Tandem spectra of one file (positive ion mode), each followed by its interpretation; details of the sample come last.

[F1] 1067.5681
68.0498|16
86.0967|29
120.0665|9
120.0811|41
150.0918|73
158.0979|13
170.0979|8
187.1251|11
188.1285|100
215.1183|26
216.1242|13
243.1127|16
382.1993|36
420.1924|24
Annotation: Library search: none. No formula scored well. By mass alone: 170.0979 C12H12N+, 120.0811 C8H10N+, 120.0665 C4H10NO3+, 86.0967 C5H12N+, 68.0498 C4H6N+. Retention 5.0 min.

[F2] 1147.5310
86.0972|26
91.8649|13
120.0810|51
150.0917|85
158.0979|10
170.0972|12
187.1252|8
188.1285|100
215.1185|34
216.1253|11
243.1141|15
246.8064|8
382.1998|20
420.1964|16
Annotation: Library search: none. No formula scored well. By mass alone: 170.0972 C12H12N+, 120.0810 C8H10N+, 86.0972 C5H12N+. Retention 5.0 min.

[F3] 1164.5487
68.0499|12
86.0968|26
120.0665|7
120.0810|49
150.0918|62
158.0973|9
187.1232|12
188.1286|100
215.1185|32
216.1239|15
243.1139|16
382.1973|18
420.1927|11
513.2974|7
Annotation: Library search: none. No formula scored well. By mass alone: 158.0973 C11H12N+, 120.0810 C8H10N+, 120.0665 C4H10NO3+, 86.0968 C5H12N+, 68.0499 C4H6N+. Retention 5.0 min.

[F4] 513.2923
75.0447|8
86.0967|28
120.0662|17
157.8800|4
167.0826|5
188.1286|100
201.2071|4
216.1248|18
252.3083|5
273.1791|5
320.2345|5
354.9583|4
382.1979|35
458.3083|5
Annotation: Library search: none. No formula scored well. By mass alone: 120.0662 C4H10NO3+, 86.0967 C5H12N+, 75.0447 C3H7O2+. Retention 5.1 min.

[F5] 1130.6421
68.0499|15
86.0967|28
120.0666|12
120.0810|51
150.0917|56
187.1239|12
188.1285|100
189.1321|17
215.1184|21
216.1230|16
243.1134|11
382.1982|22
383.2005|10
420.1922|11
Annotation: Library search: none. No formula scored well. By mass alone: 120.0810 C8H10N+, 120.0666 C4H10NO3+, 86.0967 C5H12N+, 68.0499 C4H6N+. Retention 5.1 min.

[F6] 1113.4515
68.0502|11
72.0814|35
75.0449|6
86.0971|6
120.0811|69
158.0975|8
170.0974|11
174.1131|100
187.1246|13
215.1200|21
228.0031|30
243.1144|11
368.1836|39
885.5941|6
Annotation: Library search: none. No formula scored well. By mass alone: 170.0974 C12H12N+, 158.0975 C11H12N+, 120.0811 C8H10N+, 86.0971 C5H12N+, 75.0449 C3H7O2+, 72.0814 C4H10N+, 68.0502 C4H6N+. Retention 5.3 min.

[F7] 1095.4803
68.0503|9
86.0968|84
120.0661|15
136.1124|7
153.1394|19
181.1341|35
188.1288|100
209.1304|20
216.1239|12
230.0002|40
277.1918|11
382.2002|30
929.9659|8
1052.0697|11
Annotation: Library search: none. No formula scored well. By mass alone: 153.1394 C9H17N2+, 136.1124 C9H14N+, 120.0661 C4H10NO3+, 86.0968 C5H12N+, 68.0503 C4H6N+. Retention 5.7 min.

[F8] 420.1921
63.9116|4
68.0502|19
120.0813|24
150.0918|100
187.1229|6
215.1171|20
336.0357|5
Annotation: Likely formula C24H25N3O4 ([M+H]+, ion C24H26N3O4+). (p = 0.70). Retention 7.0 min.
Assigned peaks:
- 68.0502 C4H6N+
- 120.0813 C8H10N+
- 150.0918 C9H12NO+
- 187.1229 C12H15N2+
- 215.1171 C13H15N2O+
Chance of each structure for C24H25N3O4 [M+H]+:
- CN1C(=O)C(Cc2ccccc2)NC(=O)C2CC=CN2C(=O)C1Cc1ccc(O)cc1 (in silico): 0.16
- other: 0.84

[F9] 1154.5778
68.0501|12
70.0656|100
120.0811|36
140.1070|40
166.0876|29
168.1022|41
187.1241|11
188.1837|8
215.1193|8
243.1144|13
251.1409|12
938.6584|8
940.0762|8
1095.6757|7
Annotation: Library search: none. No formula scored well. By mass alone: 166.0876 C9H12NO2+, 120.0811 C8H10N+, 70.0656 C4H8N+, 68.0501 C4H6N+. Retention 7.1 min.

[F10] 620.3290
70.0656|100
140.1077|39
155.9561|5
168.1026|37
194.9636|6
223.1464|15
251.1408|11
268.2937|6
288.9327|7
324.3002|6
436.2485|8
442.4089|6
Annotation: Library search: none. No formula scored well. By mass alone: 140.1077 C8H14NO+, 70.0656 C4H8N+. Retention 7.2 min.

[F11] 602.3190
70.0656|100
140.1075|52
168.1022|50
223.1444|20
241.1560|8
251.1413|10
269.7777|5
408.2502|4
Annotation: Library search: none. No formula scored well. By mass alone: 140.1075 C8H14NO+, 70.0656 C4H8N+. Retention 7.5 min.

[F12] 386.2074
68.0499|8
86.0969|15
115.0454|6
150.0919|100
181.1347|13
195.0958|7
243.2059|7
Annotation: Likely formula C21H27N3O4 ([M+H]+, ion C21H28N3O4+). Class: Carboxylic acids and derivatives. (p = 0.86). Retention 7.6 min.
Assigned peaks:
- 68.0499 C4H6N+
- 86.0969 C5H12N+
- 150.0919 C9H12NO+
- 181.1347 C10H17N2O+

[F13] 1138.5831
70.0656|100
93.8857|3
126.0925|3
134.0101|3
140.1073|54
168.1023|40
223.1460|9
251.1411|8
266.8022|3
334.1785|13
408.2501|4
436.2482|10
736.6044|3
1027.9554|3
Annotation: Ion formula probably C59H80N9O14+. (p = 0.53). Retention 7.6 min.
Assigned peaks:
- 70.0656 C4H8N+
- 140.1073 C8H14NO+
- 168.1023 C9H14NO2+
- 223.1460 C12H19N2O2+
- 251.1411 C13H19N2O3+

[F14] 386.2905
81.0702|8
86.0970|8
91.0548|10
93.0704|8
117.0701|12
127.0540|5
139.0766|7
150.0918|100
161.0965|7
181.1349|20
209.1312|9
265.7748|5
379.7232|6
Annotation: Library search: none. No formula scored well. By mass alone: 150.0918 C9H12NO+, 139.0766 C8H11O2+, 127.0540 C10H7+, 117.0701 C9H9+, 93.0704 C7H9+, 91.0548 C7H7+, 86.0970 C5H12N+, 81.0702 C6H9+. Retention 7.7 min.

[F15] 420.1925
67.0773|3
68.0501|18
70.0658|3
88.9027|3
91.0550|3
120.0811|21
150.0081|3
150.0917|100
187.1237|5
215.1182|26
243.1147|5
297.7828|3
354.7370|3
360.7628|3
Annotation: Likely formula C24H25N3O4 ([M+H]+, ion C24H26N3O4+). (p = 0.70). Retention 8.0 min.
Assigned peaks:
- 68.0501 C4H6N+
- 120.0811 C8H10N+
- 150.0917 C9H12NO+
- 187.1237 C12H15N2+
- 215.1182 C13H15N2O+
- 243.1147 C14H15N2O2+
Chance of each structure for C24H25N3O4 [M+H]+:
- CN1C(=O)C(Cc2ccccc2)NC(=O)C2CC=CN2C(=O)C1Cc1ccc(O)cc1 (in silico): 0.16
- other: 0.84

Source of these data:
Sample origin: Cyanobacteria
Acquired on: Q Exactive
Sample metadata: method: Q Exactive positive, data-dependent top 4
Study: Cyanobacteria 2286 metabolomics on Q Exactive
Tags: Cyanobacteria
